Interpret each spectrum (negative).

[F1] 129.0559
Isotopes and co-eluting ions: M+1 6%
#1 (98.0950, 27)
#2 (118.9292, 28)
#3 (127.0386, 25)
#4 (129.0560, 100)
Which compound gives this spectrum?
Ion formula C6H9O3-; adduct and structure open. It comes off at 60 s. Energy setting: 77.

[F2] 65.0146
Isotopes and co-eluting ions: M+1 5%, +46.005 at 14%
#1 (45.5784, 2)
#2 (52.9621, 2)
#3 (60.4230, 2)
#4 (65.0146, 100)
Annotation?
Ion formula C3HN2-; adduct and structure open. A better scan would help confirm this. It comes off at 59 s. Energy setting: 77.

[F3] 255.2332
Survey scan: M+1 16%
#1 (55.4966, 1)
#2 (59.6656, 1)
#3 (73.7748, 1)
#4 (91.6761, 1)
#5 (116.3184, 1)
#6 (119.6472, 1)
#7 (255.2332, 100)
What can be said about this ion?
Ion formula C16H31O2-; adduct and structure open. A better scan would help confirm this. It comes off at 63 s. Energy setting: 77.

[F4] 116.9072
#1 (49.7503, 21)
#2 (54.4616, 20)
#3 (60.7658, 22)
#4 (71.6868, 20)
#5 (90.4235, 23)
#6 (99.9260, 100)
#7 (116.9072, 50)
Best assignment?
Ion formula CCl3-; adduct and structure open. A better scan would help confirm this. It comes off at 63 s. Energy setting: 77.

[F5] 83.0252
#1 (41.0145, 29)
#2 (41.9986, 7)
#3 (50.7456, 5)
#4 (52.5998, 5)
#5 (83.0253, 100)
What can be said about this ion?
Losses from the precursor: C2H2O to 41.0145. Likely formula C3H4N2O ([M-H]-, ion C3H3N2O-). It comes off at 64 s. Energy setting: 77.
Ranked candidates for C3H4N2O [M-H]-: N-cyanoacetamide, CC(=O)NC#N (35%); something else (65%)

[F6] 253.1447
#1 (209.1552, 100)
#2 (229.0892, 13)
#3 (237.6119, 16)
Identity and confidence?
Losses from the precursor: CO2 to 209.1552. Likely formula C14H22O4 ([M-H]-, ion C14H21O4-). A better scan would help confirm this. The spectrum may be mixed. It comes off at 63 s. Energy setting: 77.
Ranked candidates for C14H22O4 [M-H]-: C=C1C(=O)OC(CCCCCCCC)C1C(=O)O (32%); 4-methyl-2-octyl-5-oxo-2H-furan-3-carboxylic acid, CCCCCCCCC1OC(=O)C(C)=C1C(=O)O (5%); something else (63%)

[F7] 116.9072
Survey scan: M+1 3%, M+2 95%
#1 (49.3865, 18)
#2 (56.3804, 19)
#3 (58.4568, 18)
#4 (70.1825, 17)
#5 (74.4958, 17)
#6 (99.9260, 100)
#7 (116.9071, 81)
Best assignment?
Ion formula CCl3-; adduct and structure open. A better scan would help confirm this. It comes off at 59 s. Energy setting: 77.

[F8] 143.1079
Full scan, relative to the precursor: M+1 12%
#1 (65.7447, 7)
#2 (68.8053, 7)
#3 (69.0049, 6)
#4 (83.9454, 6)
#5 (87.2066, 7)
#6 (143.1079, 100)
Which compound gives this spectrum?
Ion formula C8H15O2-; adduct and structure open. A better scan would help confirm this. It comes off at 64 s. Energy setting: 77.

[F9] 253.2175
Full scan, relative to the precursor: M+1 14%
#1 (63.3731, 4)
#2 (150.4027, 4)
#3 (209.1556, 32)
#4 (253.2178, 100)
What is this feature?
Likely formula C16H30O2 ([M-H]-, ion C16H29O2-). A better scan would help confirm this. It comes off at 62 s. Energy setting: 77.

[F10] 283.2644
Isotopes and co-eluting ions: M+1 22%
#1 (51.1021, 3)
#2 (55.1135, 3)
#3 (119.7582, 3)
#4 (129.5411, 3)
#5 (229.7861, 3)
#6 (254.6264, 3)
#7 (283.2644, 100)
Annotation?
Ion formula C18H35O2-; adduct and structure open. A better scan would help confirm this. It comes off at 63 s. Energy setting: 77.

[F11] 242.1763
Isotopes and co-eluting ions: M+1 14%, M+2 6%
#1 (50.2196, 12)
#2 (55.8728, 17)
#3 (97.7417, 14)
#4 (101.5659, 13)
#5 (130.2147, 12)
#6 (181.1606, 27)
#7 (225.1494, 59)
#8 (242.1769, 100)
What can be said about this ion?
Losses from the precursor: NH3 to 225.1494. Likely formula C13H25NO3 ([M-H]-, ion C13H24NO3-). It comes off at 62 s. Energy setting: 77.
Ranked candidates for C13H25NO3 [M-H]-: 13-amino-13-oxotridecanoic acid, NC(=O)CCCCCCCCCCCC(=O)O (in silico) (17%); something else (83%)

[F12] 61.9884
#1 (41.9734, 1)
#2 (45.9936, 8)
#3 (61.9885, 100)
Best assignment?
Ion formula NO3-; adduct and structure open. Possibly formed in the source. It comes off at 60 s. Energy setting: 77.

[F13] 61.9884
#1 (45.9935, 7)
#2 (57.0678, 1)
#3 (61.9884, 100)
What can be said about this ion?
Ion formula NO3-; adduct and structure open. Possibly formed in the source. It comes off at 56 s. Energy setting: 77.

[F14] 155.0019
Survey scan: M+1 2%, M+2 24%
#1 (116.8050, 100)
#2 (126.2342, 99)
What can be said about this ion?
Best ion formula, uncertain: C3H7O5S-. A better scan would help confirm this. It comes off at 65 s. Energy setting: 77.

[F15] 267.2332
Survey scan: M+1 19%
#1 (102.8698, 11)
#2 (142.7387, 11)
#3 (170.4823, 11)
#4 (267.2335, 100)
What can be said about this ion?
Ion formula C17H31O2-; adduct and structure open. A better scan would help confirm this. It comes off at 62 s. Energy setting: 77.

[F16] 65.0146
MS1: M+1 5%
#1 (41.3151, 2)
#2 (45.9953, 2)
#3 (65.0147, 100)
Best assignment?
Ion formula C3HN2-; adduct and structure open. A better scan would help confirm this. It comes off at 63 s. Energy setting: 77.

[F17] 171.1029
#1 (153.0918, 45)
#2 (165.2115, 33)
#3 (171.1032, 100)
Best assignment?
Losses from the precursor: H2O to 153.0918. Ion formula C9H15O3-; adduct and structure open. A better scan would help confirm this. The spectrum may be mixed. It comes off at 62 s. Energy setting: 77.

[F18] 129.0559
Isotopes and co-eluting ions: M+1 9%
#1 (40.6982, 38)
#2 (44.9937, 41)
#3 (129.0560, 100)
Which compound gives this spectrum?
Best ion formula, uncertain: C6H9O3-. A better scan would help confirm this. It comes off at 64 s. Energy setting: 77.

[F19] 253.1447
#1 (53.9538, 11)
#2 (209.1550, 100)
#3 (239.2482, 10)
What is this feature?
Losses from the precursor: CO2 to 209.1550. Likely formula C14H22O4 ([M-H]-, ion C14H21O4-). The spectrum may be mixed. It comes off at 59 s. Energy setting: 77.
Ranked candidates for C14H22O4 [M-H]-: C=C1C(=O)OC(CCCCCCCC)C1C(=O)O (36%); 4-methyl-2-octyl-5-oxo-2H-furan-3-carboxylic acid, CCCCCCCCC1OC(=O)C(C)=C1C(=O)O (4%); something else (60%)

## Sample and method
Mass spectrometer: Thermo Orbitrap Exploris 240
Preparation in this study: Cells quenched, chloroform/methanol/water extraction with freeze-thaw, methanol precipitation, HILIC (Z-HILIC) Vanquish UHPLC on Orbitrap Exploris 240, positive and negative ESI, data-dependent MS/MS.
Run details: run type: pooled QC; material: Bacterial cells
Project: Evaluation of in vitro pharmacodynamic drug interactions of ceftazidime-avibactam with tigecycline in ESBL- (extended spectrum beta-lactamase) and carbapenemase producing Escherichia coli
